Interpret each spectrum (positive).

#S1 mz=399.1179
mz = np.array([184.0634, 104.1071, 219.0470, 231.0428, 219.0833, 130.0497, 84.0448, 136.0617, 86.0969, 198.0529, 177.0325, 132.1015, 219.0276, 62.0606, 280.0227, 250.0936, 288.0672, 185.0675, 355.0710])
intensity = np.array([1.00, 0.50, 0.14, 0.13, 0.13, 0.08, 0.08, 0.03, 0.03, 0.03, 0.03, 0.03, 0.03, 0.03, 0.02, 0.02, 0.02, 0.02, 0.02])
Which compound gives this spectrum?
By mass alone: 130.0497 C5H8NO3+, 104.1071 C5H14NO+, 84.0448 C4H6NO+. Possible markers: 104.1071 (choline). Formula candidates: C15H24N2NaO7S+ (score 0.09, explains 94%). Elutes at 1.8 min.

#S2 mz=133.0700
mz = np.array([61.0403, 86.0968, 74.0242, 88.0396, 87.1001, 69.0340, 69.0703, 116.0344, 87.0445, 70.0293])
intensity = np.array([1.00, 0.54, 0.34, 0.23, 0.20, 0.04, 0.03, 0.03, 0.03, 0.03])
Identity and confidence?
Not annotated. Elutes at 1.8 min.

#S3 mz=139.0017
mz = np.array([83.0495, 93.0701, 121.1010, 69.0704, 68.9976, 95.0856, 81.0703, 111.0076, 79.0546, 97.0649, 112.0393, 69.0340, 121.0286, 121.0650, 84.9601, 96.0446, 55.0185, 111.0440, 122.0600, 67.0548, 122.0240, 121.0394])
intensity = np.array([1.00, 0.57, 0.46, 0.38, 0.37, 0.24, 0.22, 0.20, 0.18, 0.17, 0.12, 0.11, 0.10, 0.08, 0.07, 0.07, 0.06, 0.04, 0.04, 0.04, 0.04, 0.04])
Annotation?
Ion formula probably C6H3O4+. This spectrum alone may not be enough to confirm it. Some main peaks are unassigned, so the spectrum may be mixed. Elutes at 1.8 min.

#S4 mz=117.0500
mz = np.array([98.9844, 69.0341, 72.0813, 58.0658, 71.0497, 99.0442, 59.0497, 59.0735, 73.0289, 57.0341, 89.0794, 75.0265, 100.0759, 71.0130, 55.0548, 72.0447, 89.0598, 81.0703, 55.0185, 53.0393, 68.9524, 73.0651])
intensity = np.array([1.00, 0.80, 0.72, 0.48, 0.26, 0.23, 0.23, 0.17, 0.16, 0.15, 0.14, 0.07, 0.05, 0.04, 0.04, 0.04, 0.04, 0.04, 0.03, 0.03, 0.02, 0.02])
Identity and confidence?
By mass alone: 58.0658 C3H8N+. Elutes at 2.0 min.

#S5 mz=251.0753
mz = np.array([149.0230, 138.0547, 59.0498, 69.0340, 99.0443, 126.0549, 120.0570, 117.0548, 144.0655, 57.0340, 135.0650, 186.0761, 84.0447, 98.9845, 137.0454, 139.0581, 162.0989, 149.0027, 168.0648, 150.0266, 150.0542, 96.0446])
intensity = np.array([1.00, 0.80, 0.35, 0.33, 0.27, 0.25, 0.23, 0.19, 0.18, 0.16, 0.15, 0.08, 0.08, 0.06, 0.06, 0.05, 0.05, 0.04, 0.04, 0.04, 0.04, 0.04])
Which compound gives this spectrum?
By mass alone: 144.0655 C6H10NO3+, 117.0548 C5H9O3+, 99.0443 C5H7O2+, 84.0447 C4H6NO+, 69.0340 C4H5O+, 59.0498 C3H7O+, 57.0340 C3H5O+. Elutes at 2.0 min.

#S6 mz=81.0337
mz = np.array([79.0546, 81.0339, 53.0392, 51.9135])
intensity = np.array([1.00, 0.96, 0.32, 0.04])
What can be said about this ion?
The ion is C5H5O+. This scan alone may not settle the call. Elutes at 2.1 min.

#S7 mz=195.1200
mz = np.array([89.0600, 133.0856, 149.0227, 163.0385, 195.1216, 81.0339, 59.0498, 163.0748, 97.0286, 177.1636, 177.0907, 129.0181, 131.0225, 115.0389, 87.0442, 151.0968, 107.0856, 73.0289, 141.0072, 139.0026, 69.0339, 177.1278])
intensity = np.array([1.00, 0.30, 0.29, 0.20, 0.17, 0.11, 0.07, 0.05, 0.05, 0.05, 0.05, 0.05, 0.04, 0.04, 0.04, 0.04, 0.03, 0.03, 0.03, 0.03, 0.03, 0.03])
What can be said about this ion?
No annotation. Elutes at 2.1 min.

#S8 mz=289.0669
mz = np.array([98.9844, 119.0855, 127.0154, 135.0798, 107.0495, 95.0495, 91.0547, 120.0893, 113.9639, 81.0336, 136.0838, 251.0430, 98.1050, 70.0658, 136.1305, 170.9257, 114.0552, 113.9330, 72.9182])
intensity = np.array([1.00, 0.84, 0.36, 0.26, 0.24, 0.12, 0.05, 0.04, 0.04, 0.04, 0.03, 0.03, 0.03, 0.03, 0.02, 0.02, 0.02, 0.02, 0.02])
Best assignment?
Ion C8H18O9P+, likely [M+H]+ of C8H17O9P; structure open. Elutes at 2.2 min.
Peak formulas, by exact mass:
127.0154 C2H8O4P+
107.0495 C7H7O+
98.9844 H4O4P+
95.0495 C6H7O+
91.0547 C7H7+
Candidates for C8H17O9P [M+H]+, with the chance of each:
ethyl (2,3,4,5,6-pentahydroxycyclohexyl) hydrogen phosphate, CCOP(=O)(O)OC1C(O)C(O)C(O)C(O)C1O (46%)
other (54%)

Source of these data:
Listed for the study as a whole: Bacteria, Fungi
MS platform: Q Exactive Plus
Run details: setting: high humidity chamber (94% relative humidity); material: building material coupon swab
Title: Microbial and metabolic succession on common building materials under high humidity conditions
